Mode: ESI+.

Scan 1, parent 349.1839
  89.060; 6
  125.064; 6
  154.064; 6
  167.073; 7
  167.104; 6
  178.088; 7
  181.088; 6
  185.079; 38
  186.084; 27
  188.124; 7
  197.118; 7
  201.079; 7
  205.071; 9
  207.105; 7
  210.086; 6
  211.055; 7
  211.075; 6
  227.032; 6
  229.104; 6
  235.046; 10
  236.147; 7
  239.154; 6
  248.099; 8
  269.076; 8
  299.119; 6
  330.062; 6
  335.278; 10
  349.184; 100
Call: Ion formula probably C14H30NaO8+. Another ion of the same compound would help confirm this. Retention time: 2.4 min.

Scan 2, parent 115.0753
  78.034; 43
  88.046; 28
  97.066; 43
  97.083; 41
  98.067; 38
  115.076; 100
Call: Ion C6H11O2+, likely [M+H]+ of C6H10O2; structure open. Retention time: 2.4 min.

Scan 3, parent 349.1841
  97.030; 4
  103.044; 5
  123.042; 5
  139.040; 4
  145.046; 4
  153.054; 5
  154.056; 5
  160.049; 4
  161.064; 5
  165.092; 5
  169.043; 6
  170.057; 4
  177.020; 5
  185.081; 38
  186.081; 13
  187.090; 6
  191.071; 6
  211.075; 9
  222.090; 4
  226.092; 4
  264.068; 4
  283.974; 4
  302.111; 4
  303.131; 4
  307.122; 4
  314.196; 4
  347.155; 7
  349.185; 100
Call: Ion formula probably C14H30NaO8+. Another ion of the same compound would help confirm this. Retention time: 2.5 min.

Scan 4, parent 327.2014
  89.059; 39 <C4H9O2+>
  91.054; 4 <C7H7+>
  103.036; 6
  133.086; 53 <C6H13O3+>
  149.096; 11 <C10H13O+>
  151.035; 4
  167.107; 5 <C10H15O2+>
  169.084; 4
  177.113; 19 <C8H17O4+>
  178.117; 5
  181.082; 4
  185.096; 5
  206.071; 5
  209.121; 8
  211.069; 6
  221.141; 8
  231.112; 4
  257.123; 4 <C9H21O8+ loss of C5H10>
  261.107; 4
  277.078; 5
  285.279; 8
  287.287; 6
  291.104; 4
  309.168; 6
  309.194; 6
  311.179; 4
  325.157; 9
  327.200; 100 <C14H31O8+ precursor>
Call: Tentatively heptaethylene glycol, OCCOCCOCCOCCOCCOCCOCCO (C14H30O8, [M+H]+). Confidence 0.62. Retention time: 2.7 min.
Candidates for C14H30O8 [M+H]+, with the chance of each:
62% heptaethylene glycol, OCCOCCOCCOCCOCCOCCOCCO
38% none of these

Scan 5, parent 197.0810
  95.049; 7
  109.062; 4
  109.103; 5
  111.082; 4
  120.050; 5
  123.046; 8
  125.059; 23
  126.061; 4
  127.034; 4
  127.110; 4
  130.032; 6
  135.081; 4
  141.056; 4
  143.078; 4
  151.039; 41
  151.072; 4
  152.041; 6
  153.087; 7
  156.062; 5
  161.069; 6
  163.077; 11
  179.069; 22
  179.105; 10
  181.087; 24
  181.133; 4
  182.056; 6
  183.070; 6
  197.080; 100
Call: Composition C10H13O4+; not identified further. Retention time: 2.7 min.

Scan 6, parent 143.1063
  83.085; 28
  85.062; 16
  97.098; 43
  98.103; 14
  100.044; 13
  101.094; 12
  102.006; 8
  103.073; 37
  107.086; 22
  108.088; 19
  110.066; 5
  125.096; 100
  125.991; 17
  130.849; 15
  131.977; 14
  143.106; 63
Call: Composition C8H15O2+; not identified further. This scan alone may not settle the call. Retention time: 2.8 min.

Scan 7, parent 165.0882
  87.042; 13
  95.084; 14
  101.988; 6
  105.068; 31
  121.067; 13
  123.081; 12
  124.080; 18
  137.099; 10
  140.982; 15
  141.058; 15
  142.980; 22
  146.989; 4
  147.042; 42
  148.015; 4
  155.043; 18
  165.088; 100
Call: Ion formula probably C8H14NaO2+. Another ion of the same compound would help confirm this. Retention time: 2.9 min.

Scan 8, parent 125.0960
  81.068; 8
  83.050; 9 <C5H7O+ loss of C3H6>
  96.083; 6
  97.064; 8 <C6H9O+ loss of C2H4>
  97.104; 9
  99.082; 11 <C6H11O+ loss of C2H2>
  107.085; 61 <C8H11+ loss of H2O>
  108.088; 8
  125.096; 100 <C8H13O+ precursor>
Call: Ion C8H13O+, likely [M+H]+ of C8H12O; structure open. Confidence 0.79. Retention time: 3.0 min.

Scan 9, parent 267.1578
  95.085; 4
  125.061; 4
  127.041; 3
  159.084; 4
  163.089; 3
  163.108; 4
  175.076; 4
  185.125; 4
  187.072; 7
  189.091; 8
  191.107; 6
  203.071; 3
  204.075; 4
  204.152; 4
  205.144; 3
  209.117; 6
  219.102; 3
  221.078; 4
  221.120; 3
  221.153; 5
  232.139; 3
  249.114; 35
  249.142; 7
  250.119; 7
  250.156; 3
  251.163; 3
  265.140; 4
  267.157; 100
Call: Ion formula probably C15H23O4+. The call may need more than this one scan. Retention time: 3.0 min.

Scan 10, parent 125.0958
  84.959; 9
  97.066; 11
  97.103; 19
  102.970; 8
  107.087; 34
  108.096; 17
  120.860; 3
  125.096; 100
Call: Ion C8H13O+, likely [M+H]+ of C8H12O; structure open. Retention time: 3.1 min.

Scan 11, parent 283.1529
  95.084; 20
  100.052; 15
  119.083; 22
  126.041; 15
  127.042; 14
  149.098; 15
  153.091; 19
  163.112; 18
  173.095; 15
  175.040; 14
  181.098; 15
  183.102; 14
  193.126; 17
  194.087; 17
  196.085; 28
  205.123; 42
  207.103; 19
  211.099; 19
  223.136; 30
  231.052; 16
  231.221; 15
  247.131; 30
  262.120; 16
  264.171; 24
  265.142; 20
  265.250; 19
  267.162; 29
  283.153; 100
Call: Ion formula probably C15H23O5+. Retention time: 3.1 min.

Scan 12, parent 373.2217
  109.100; 36 <C8H13+>
  119.084; 21
  133.100; 12 <C10H13+>
  135.117; 23 <C10H15+>
  137.097; 18 <C9H13O+>
  147.115; 12
  153.091; 15 <C9H13O2+>
  166.089; 17
  167.073; 32
  175.074; 13
  175.149; 32 <C13H19+>
  176.148; 13
  179.067; 19
  185.115; 38
  189.113; 13 <C9H17O4+>
  191.144; 18 <C13H19O+>
  192.099; 11
  193.158; 47 <C13H21O+>
  209.152; 28
  211.170; 100 <C13H23O2+>
  212.176; 37
  220.077; 15
  273.184; 13 <C18H25O2+>
  339.188; 13
  345.147; 11
  356.263; 11
  357.133; 17
  371.208; 13
Call: Ion C19H33O7+, likely [M+H]+ of C19H32O7; structure open. Confidence 0.75. Retention time: 3.5 min.

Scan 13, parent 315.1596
  107.050; 100 <C7H7O+>
  108.051; 12
  111.047; 8
  121.063; 13
  133.064; 80 <C9H9O+>
  143.106; 8 <C8H15O2+>
  145.065; 10 <C10H9O+>
  149.060; 22 <C9H9O2+>
  152.082; 9
  159.081; 8 <C11H11O+>
  161.094; 8
  171.142; 8
  177.090; 20 <C11H13O2+>
  183.106; 11
  191.075; 8
  191.106; 26 <C12H15O2+>
  205.099; 8
  208.920; 8
  211.072; 16
  223.072; 8
  225.090; 11 <C15H13O2+ loss of C4H10O2>
  238.095; 14
  253.121; 12 <C17H17O2+ loss of C2H6O2>
  279.138; 22 <C19H19O2+ loss of 2 H2O>
  280.143; 20
  281.176; 13
  296.156; 10
  297.150; 23 <C19H21O3+ loss of H2O>
Call: Ion C19H23O4+, likely [M+H]+ of C19H22O4; structure open. Confidence 0.75. Retention time: 3.5 min.

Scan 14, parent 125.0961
  81.069; 8 <C6H9+ loss of C2H4O>
  83.086; 17 <C6H11+ loss of C2H2O>
  96.048; 9
  97.100; 16 <C7H13+ loss of CO>
  104.975; 1
  107.083; 20
  125.095; 100 <C8H13O+ precursor>
Call: Ion C8H13O+, likely [M+H]+ of C8H12O; structure open. Confidence 0.74. Retention time: 3.7 min.
Candidates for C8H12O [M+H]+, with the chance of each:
15% 2,6-Octadienal, CC=CCCC=CC=O
6% 6-methylhepta-2,5-dienal, CC(C)=CCC=CC=O
5% 3,5-dimethylhexa-2,4-dienal, CC(C)=CC(C)=CC=O
4% 2-methylhepta-2,5-dienal, CC=CCC=C(C)C=O
70% none of these

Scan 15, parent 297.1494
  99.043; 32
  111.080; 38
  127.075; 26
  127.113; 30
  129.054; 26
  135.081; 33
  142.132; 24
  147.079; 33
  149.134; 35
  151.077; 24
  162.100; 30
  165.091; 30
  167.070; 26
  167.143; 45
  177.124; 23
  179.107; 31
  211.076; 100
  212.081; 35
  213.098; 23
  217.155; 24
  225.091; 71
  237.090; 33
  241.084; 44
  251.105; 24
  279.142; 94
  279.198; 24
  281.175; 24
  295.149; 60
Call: Ion formula probably C19H21O3+. Another ion of the same compound would help confirm this. Retention time: 3.7 min.

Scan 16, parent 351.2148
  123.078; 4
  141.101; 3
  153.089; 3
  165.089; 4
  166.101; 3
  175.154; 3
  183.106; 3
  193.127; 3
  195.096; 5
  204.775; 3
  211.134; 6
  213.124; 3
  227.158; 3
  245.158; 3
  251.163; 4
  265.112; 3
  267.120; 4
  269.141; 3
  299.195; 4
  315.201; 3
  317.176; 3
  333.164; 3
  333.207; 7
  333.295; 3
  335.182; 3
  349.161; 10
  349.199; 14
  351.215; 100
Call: Ion formula probably C18H32NaO5+. The call may need more than this one scan. Retention time: 4.0 min.

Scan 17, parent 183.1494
  81.068; 7
  93.069; 7 <C7H9+ loss of C3H10N2O>
  95.088; 6
  96.036; 7
  100.077; 6
  101.046; 6
  105.032; 5
  109.063; 10
  119.048; 9
  123.079; 8
  124.123; 6
  125.059; 12
  127.041; 6
  137.059; 7
  137.094; 5
  137.131; 6
  141.962; 7
  143.961; 5
  147.116; 5
  151.062; 7
  156.139; 99 <C9H18NO+ loss of HCN>
  157.141; 10
  159.967; 6
  165.090; 10
  166.129; 5
  167.144; 6
  173.099; 5
  183.149; 100 <C10H19N2O+ precursor>
Call: Ion C10H19N2O+, likely [M+H]+ of C10H18N2O; structure open. Confidence 0.76. Retention time: 4.1 min.

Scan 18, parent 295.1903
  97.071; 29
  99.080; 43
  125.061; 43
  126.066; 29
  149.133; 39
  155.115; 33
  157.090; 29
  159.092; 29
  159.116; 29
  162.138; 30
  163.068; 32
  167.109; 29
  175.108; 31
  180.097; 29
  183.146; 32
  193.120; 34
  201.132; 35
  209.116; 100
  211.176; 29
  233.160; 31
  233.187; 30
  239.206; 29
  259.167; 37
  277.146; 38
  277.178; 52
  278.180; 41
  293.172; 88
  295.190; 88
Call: Ion formula probably C17H27O4+. Much of the strong signal is not assigned to this ion. Retention time: 4.3 min.

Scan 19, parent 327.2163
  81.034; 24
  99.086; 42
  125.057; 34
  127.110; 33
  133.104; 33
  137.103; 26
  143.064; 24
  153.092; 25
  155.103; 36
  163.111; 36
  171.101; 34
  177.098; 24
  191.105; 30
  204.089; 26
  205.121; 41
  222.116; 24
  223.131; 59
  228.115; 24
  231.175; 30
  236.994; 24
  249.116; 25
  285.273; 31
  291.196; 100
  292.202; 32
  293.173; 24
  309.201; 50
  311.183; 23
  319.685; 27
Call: Ion formula probably C18H31O5+. Much of the strong signal is not assigned to this ion. Retention time: 4.4 min.

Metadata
Source given for the study: environmental samples
MS platform: maXis
Sample metadata: setting: houses along an urbanization gradient, Amazon; material: house surface swab
Project: Amazon urbanization - housing analysis
MassIVE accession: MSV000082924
